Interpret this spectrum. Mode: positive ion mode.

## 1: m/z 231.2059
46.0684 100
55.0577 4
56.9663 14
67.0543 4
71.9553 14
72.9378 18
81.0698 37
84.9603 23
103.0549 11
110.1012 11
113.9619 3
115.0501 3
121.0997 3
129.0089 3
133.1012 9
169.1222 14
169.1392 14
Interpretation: No confident formula. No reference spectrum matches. Retention time: 3.4 min.

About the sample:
MS platform: TripleTOF 5600
Sample: method: positive mode, TripleTOF 5600; run type: pooled QC
Data set: Nitrogen deposition soil samples
MassIVE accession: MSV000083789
